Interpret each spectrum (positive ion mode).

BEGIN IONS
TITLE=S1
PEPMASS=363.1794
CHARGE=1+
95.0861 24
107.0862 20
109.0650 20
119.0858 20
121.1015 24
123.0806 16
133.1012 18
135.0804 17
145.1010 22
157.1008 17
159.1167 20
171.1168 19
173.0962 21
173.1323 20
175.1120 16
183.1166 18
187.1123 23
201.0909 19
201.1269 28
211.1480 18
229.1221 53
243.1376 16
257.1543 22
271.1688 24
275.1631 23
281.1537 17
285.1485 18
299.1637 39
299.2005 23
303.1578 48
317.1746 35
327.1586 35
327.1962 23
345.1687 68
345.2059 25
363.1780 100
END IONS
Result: Losses from the precursor: 2 H2O to 327.1586, CH2O2 to 317.1746, CH2O2 + H2O to 299.1637, C6H10O5 to 201.1269. Fragments with one fitting formula: 173.1323 C13H17+, 171.1168 C13H15+, 159.1167 C12H15+, 133.1012 C10H13+, 123.0806 C8H11O+, 121.1015 C9H13+, 119.0858 C9H11+, 109.0650 C7H9O+, 107.0862 C8H11+, 95.0861 C7H11+. RT = 7.7 min

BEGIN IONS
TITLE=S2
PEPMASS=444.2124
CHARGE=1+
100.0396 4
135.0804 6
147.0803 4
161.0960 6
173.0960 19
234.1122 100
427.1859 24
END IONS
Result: Likely CC(C)(c1ccc(OCC2CNC(=O)O2)cc1)c1ccc(OCC2CNC(=O)O2)cc1 (C23H26N2O6, [M+NH4]+). Estimated probability 0.73. RT = 7.7 min.
Peaks: 147.0803 = C10H11O+ | 161.0960 = C11H13O+ | 173.0960 = C12H13O+ | 234.1122 = C13H16NO3+ from *C(C)(C)c1ccc(OCC2CNC(=O)O2)cc1 | 427.1859 = C23H27N2O6+
Structure candidates for C23H26N2O6 [M+NH4]+, most likely first: CC(C)(c1ccc(OCC2CNC(=O)O2)cc1)c1ccc(OCC2CNC(=O)O2)cc1 (0.73) | not listed (0.27)

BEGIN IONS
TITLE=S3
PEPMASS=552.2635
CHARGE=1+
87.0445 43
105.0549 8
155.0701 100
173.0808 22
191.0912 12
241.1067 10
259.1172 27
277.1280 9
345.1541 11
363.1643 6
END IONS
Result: Likely CC(O)CC(=O)OC(C)CC(=O)OC(C)CC(=O)OC(C)CC(=O)OC(C)CC(=O)OC(C)CC(=O)O (C24H38O13, [M+NH4]+). Estimated probability 0.76. RT = 7.8 min.
Peaks: 87.0445 = C4H7O2+ | 105.0549 = C4H9O3+ | 155.0701 = C8H11O3+ | 173.0808 = C8H13O4+ | 191.0912 = C8H15O5+ | 241.1067 = C12H17O5+ | 259.1172 = C12H19O6+ | 277.1280 = C12H21O7+ | 345.1541 = C16H25O8+
Structure candidates for C24H38O13 [M+NH4]+, most likely first: CC(O)CC(=O)OC(C)CC(=O)OC(C)CC(=O)OC(C)CC(=O)OC(C)CC(=O)OC(C)CC(=O)O (0.76) | not listed (0.24)

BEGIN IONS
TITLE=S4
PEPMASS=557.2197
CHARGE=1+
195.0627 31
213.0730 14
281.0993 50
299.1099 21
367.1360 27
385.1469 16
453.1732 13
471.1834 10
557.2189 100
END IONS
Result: Likely CC(O)CC(=O)OC(C)CC(=O)OC(C)CC(=O)OC(C)CC(=O)OC(C)CC(=O)OC(C)CC(=O)O (C24H38O13, [M+Na]+). Estimated probability 0.79. RT = 7.8 min.
Peaks: 195.0627 = C8H12NaO4+ | 213.0730 = C8H14NaO5+ | 281.0993 = C12H18NaO6+ | 299.1099 = C12H20NaO7+ | 367.1360 = C16H24NaO8+ | 385.1469 = C16H26NaO9+ | 453.1732 = C20H30NaO10+ | 471.1834 = C20H32NaO11+ | 557.2189 = precursor
Structure candidates for C24H38O13 [M+Na]+, most likely first: CC(O)CC(=O)OC(C)CC(=O)OC(C)CC(=O)OC(C)CC(=O)OC(C)CC(=O)OC(C)CC(=O)O (0.79) | not listed (0.21)

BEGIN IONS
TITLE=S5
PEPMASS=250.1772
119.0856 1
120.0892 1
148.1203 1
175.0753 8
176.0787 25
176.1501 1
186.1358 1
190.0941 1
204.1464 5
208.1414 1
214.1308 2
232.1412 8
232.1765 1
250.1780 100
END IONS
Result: Composition C13H25NNaO2+; not identified further. This ion alone may not settle the call. RT = 7.8 min

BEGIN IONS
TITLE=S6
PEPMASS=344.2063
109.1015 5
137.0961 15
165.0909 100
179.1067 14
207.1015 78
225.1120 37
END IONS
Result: [M+NH4]+ of C17H26O6; a weak lead is CC(=O)OC1C=C(CO)C(=O)C(OC(=O)CC(C)C)C1C(C)C or something close to it. Class: Prenol lipids. Estimated probability 0.56. RT = 7.9 min.
Peaks: 109.1015 = C8H13+ | 137.0961 = C9H13O+ | 165.0909 = C10H13O2+ | 179.1067 = C11H15O2+ | 225.1120 = C12H17O4+
Structure candidates for C17H26O6 [M+NH4]+, most likely first: CC(=O)OC1C=C(CO)C(=O)C(OC(=O)CC(C)C)C1C(C)C (0.15) | CCC(C)C(=O)OC1C=C(CO)C(=O)C(OC(C)=O)C1C(C)C (0.06) | not listed (0.79)

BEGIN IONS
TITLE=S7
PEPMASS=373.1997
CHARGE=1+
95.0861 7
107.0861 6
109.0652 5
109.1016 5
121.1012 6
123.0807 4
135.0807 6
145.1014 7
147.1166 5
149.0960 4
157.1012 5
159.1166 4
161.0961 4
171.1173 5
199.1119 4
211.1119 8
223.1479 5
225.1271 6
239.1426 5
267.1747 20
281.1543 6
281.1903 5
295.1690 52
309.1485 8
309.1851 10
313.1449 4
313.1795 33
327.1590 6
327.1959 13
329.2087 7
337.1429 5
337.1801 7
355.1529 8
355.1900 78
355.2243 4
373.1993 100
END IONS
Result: Losses from the precursor: H2O to 355.1900, CH2O2 to 327.1959, C2H4O2 to 313.1795, CH2O2 + H2O to 309.1851. Fragments with one fitting formula: 171.1173 C13H15+, 161.0961 C11H13O+, 157.1012 C12H13+, 149.0960 C10H13O+, 145.1014 C11H13+, 123.0807 C8H11O+, 121.1012 C9H13+, 109.1016 C8H13+, 109.0652 C7H9O+, 107.0861 C8H11+, 95.0861 C7H11+. RT = 8.1 min

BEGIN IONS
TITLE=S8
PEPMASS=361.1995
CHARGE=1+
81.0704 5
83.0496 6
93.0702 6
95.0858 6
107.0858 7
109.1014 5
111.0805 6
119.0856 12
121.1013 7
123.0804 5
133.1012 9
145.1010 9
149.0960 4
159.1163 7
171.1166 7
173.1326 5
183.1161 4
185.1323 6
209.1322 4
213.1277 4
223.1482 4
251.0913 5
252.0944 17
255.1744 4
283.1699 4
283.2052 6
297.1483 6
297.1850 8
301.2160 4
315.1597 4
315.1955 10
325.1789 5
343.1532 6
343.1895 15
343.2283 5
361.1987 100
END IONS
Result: Losses from the precursor: H2O to 343.1895, 2 H2O to 325.1789, CH2O2 to 315.1955, CH2O2 + H2O to 297.1850. Fragments with one fitting formula: 173.1326 C13H17+, 149.0960 C10H13O+, 133.1012 C10H13+, 123.0804 C8H11O+, 121.1013 C9H13+, 119.0856 C9H11+, 111.0805 C7H11O+, 109.1014 C8H13+, 107.0858 C8H11+, 95.0858 C7H11+, 93.0702 C7H9+, 83.0496 C5H7O+, 81.0704 C6H9+. RT = 8.1 min

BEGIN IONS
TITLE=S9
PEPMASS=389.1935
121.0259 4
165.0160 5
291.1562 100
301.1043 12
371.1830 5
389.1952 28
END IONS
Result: Composition C20H30NaO6+; not identified further. This ion alone may not settle the call. RT = 8.1 min

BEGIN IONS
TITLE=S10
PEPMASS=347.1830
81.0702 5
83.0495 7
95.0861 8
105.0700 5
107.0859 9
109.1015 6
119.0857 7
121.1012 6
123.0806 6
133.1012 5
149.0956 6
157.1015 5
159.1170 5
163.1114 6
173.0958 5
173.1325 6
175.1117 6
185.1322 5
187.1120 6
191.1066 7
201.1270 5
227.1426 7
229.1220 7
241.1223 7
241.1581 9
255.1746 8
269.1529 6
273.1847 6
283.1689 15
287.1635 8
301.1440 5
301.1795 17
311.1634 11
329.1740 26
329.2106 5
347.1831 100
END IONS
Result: Losses from the precursor: H2O to 329.1740, 2 H2O to 311.1634, CH2O2 to 301.1795, CH2O2 + H2O to 283.1689. Fragments with one fitting formula: 173.1325 C13H17+, 159.1170 C12H15+, 157.1015 C12H13+, 133.1012 C10H13+, 123.0806 C8H11O+, 121.1012 C9H13+, 119.0857 C9H11+, 109.1015 C8H13+, 107.0859 C8H11+, 105.0700 C8H9+, 95.0861 C7H11+, 83.0495 C5H7O+, 81.0702 C6H9+. RT = 8.2 min

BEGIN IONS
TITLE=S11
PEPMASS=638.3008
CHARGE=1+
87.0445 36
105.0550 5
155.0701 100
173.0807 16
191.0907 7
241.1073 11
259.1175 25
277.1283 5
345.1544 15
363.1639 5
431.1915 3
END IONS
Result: Likely CC(O)CC(=O)OC(C)CC(=O)OC(C)CC(=O)OC(C)CC(=O)OC(C)CC(=O)OC(C)CC(=O)OC(C)CC(=O)O (C28H44O15, [M+NH4]+). Estimated probability 0.75. RT = 8.4 min.
Peaks: 87.0445 = C4H7O2+ | 105.0550 = C4H9O3+ | 155.0701 = C8H11O3+ | 173.0807 = C8H13O4+ | 241.1073 = C12H17O5+ | 259.1175 = C12H19O6+ | 277.1283 = C12H21O7+ | 345.1544 = C16H25O8+
Structure candidates for C28H44O15 [M+NH4]+, most likely first: CC(O)CC(=O)OC(C)CC(=O)OC(C)CC(=O)OC(C)CC(=O)OC(C)CC(=O)OC(C)CC(=O)OC(C)CC(=O)O (0.75) | not listed (0.25)

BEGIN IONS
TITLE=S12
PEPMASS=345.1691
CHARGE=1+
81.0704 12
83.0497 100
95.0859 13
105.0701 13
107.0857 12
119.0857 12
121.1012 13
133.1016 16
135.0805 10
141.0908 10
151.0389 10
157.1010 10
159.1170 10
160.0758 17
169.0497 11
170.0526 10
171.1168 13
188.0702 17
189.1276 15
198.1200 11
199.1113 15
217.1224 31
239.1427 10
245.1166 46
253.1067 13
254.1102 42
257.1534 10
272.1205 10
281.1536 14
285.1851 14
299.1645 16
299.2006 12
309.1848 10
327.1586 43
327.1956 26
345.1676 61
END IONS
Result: Losses from the precursor: H2O to 327.1586, CH2O2 to 299.1645, CH2O2 + H2O to 281.1536, C6H10O4 to 199.1113. Fragments with one fitting formula: 171.1168 C13H15+, 169.0497 C8H9O4+, 159.1170 C12H15+, 151.0389 C8H7O3+, 141.0908 C8H13O2+, 133.1016 C10H13+, 121.1012 C9H13+, 119.0857 C9H11+, 107.0857 C8H11+, 105.0701 C8H9+, 95.0859 C7H11+, 83.0497 C5H7O+, 81.0704 C6H9+. RT = 8.4 min

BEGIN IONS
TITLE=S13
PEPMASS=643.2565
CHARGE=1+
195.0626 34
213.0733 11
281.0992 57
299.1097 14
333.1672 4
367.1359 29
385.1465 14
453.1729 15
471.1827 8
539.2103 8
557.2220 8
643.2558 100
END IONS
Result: Composition C28H44NaO15+; not identified further. RT = 8.5 min

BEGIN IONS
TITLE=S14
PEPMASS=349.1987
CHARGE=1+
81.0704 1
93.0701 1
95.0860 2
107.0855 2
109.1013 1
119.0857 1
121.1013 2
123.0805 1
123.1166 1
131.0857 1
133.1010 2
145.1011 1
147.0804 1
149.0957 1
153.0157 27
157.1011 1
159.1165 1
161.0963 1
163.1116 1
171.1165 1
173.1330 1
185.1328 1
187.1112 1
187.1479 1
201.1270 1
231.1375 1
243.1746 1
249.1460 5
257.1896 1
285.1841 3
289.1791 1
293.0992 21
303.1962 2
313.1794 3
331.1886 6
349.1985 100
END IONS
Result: Best ion formula, uncertain: C18H30NaO5+. The call may need more than this one scan. Estimated probability 0.60. RT = 8.5 min.
Peaks: 93.0701 = C7H9+ | 95.0860 = C7H11+ | 107.0855 = C8H11+ | 109.1013 = C8H13+ | 119.0857 = C9H11+ | 121.1013 = C9H13+ | 123.1166 = C9H15+ | 131.0857 = C10H11+ | 133.1010 = C10H13+ | 145.1011 = C11H13+ | 153.0157 = C5H6NaO4+ | 159.1165 = C12H15+ | 171.1165 = C13H15+ | 173.1330 = C13H17+ | 187.1112 = C13H15O+ | 187.1479 = C14H19+ | 231.1375 = C15H19O2+ | 243.1746 = C17H23O+ | 249.1460 = C13H22NaO3+ | 285.1841 = C17H26NaO2+ | 331.1886 = C18H28NaO4+ | 349.1985 = precursor

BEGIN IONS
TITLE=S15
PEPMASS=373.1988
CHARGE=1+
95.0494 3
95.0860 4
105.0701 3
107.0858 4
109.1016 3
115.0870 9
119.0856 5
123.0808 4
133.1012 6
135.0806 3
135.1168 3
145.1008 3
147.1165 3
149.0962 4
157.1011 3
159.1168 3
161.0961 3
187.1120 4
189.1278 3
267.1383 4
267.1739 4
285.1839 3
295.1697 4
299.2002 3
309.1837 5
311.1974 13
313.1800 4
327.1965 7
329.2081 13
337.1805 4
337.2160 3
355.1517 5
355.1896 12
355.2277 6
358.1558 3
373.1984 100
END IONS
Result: Best ion formula, uncertain: C20H30NaO5+. This scan alone may not settle the call. Estimated probability 0.80. RT = 8.6 min.
Peaks: 95.0494 = C6H7O+ | 95.0860 = C7H11+ | 105.0701 = C8H9+ | 107.0858 = C8H11+ | 109.1016 = C8H13+ | 119.0856 = C9H11+ | 123.0808 = C8H11O+ | 133.1012 = C10H13+ | 135.1168 = C10H15+ | 145.1008 = C11H13+ | 147.1165 = C11H15+ | 149.0962 = C10H13O+ | 157.1011 = C12H13+ | 159.1168 = C12H15+ | 161.0961 = C11H13O+ | 187.1120 = C13H15O+ | 189.1278 = C13H17O+ | 267.1383 = C18H19O2+ | 285.1839 = C17H26NaO2+ | 295.1697 = C20H23O2+ | 309.1837 = C19H26NaO2+ | 313.1800 = C20H25O3+ | 355.1896 = C20H28NaO4+ | 373.1984 = precursor
Structure candidates for C20H30O5 [M+Na]+, most likely first: Andrographolide, C=C1CCC2C(C)(CO)C(O)CCC2(C)C1CC=C1C(=O)OCC1O (0.18) | not listed (0.82)

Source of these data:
Source given for the study: environmental samples
Acquired on: Q Exactive
Preparation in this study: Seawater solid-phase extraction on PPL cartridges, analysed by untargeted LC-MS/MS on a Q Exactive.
Material: coastal sea water DOM
Extract: PPL solid-phase extraction
Dataset: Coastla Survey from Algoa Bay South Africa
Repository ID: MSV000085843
